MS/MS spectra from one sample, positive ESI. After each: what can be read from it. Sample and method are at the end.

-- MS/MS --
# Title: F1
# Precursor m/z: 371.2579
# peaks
371.2578;100% (C24H35O3+ (precursor))
353.2469;41% (C24H33O2+ loss of H2O)
105.0705;40% (C8H9+)
283.2633;40%
240.2688;33%
115.0758;33% (C6H11O2+)
89.0606;31%
142.1594;28%
95.0863;27% (C7H11+)
101.0602;26% (C5H9O2+)
73.0294;26% (C3H5O2+)
100.1130;25%
109.1017;23% (C8H13+)
85.0290;22% (C4H5O2+)
Tentative composition C24H35O3+. Possibly formed in the source. (p = 0.82). Eluted at 765 s.

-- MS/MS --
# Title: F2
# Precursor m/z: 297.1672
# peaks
157.0861;100% (C8H13O3+ loss of C6H13NaO2)
69.0709;82% (C5H9+)
297.1675;48% (C14H26NaO5+ (precursor))
158.0897;12%
155.0704;9% (C8H11O3+ loss of C6H15NaO2)
87.0814;8% (C5H11O+)
95.0862;7% (C7H11+)
295.3177;7%
70.0742;6%
109.1018;5% (C8H13+ loss of C6H13NaO5)
105.0704;5% (C8H9+ loss of C6H17NaO5)
57.0709;5% (C4H9+)
123.1174;5% (C9H15+ loss of C5H11NaO5)
129.0915;5% (C7H13O2+ loss of C7H13NaO3)
Likely formula C14H26O5 ([M+Na]+, ion C14H26NaO5+). Another ion of the same compound would help confirm this. (p = 0.83). Eluted at 766 s.

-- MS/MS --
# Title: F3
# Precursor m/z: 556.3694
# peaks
87.0449;100% (C4H7O2+)
100.1128;13% (C6H14N+)
213.1280;13% (C15H17O+)
239.1063;12%
211.1123;11% (C15H15O+)
59.0503;10% (C3H7O+)
101.0605;6% (C5H9O2+)
89.0606;6%
115.0760;6% (C6H11O2+)
441.2980;5% (C23H41N2O6+ loss of C4H9N3O)
241.1224;4% (C16H17O2+)
442.3014;4% (C21H40N5O5+ loss of C6H10O2)
69.0708;4% (C5H9+)
318.1496;4%
Tentative composition C27H50N5O7+. The call may need more than this one scan. (p = 0.68). Eluted at 767 s.

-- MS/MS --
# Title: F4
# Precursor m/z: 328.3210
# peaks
268.2997;100% (C18H38N+ loss of C2H4O2)
107.0498;72%
98.9849;68%
109.1017;24% (C8H13+)
95.0863;24% (C7H11+)
269.3032;20%
81.0707;19% (C6H9+)
161.1324;18% (C12H17+ loss of C8H25NO2)
101.0605;16% (C5H9O2+)
97.1019;16% (C7H13+)
72.0818;15% (C4H10N+)
83.0864;15% (C6H11+)
107.0859;14% (C8H11+)
121.1016;14% (C9H13+)
Likely formula C20H41NO2 ([M+H]+, ion C20H42NO2+). (p = 0.79). Eluted at 767 s.

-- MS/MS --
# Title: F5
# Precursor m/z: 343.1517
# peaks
343.1521;100% (C18H24NaO5+ (precursor))
89.0606;50%
133.0865;42%
115.0758;32% (C6H11O2+)
179.0855;18% (C14H11+ loss of C4H13NaO5)
243.1587;16%
143.0710;16%
73.0657;16% (C4H9O+)
109.1020;16% (C8H13+)
119.0859;15% (C9H11+)
203.1797;14% (C15H23+ loss of C3HNaO5)
95.0865;14% (C7H11+)
83.0498;11% (C5H7O+)
105.0704;11% (C8H9+)
Tentative composition C18H24NaO5+. A better scan would help confirm this. (p = 0.84). Eluted at 767 s.

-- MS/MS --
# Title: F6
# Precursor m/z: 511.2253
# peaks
119.0860;100% (C9H11+)
135.0809;74% (C9H11O+)
393.1459;57% (C21H26ClO5+ loss of C9H10)
100.1129;39%
357.2789;30%
83.0501;27% (C5H7O+)
227.0833;24% (C12H16ClO2+)
215.0473;24% (C10H12ClO3+)
433.1768;22% (C24H30ClO5+ loss of C6H6)
369.3354;21%
209.1175;18% (C12H17O3+)
101.0606;16% (C5H9O2+)
333.1262;13% (C19H22ClO3+ loss of C11H14O2)
237.1119;13% (C13H17O4+)
Tentative composition C30H36ClO5+. A better scan would help confirm this. (p = 0.73). Eluted at 768 s.

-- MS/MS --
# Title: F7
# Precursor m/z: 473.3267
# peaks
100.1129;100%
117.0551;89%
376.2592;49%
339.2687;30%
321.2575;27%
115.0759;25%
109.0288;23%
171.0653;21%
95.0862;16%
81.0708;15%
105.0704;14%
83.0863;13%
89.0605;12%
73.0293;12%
Fragments with one fitting formula: 117.0551 C5H9O3+, 105.0704 C8H9+, 100.1129 C6H14N+, 95.0862 C7H11+, 89.0605 C4H9O2+, 83.0863 C6H11+, 81.0708 C6H9+, 73.0293 C3H5O2+. Formula: undetermined. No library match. Eluted at 768 s.

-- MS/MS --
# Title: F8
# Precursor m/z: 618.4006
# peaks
529.3137;100%
337.2527;98% (C24H33O+)
466.3300;66% (C27H46O6+•)
117.0549;60% (C5H9O3+)
319.2431;55% (C24H31+)
412.2845;48% (C26H38NO3+)
616.3588;47%
100.1127;45% (C6H14N+)
484.3435;42% (C30H46NO4+ loss of C5H10O4)
530.3185;40%
502.3516;36%
115.0756;32% (C6H11O2+)
89.0603;31%
90.0920;31% (C4H12NO+)
Tentative composition C35H56NO8+. Another ion of the same compound would help confirm this. (p = 0.71). Eluted at 769 s.

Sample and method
Organism or sample type: Fusarium fujikuroi
Instrument: Q Exactive
Medium: high-nitrogen ICI medium (60 mM NH4NO3)
Material: culture extract
Treatment: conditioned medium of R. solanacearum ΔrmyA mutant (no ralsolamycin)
Data set: Fusarium
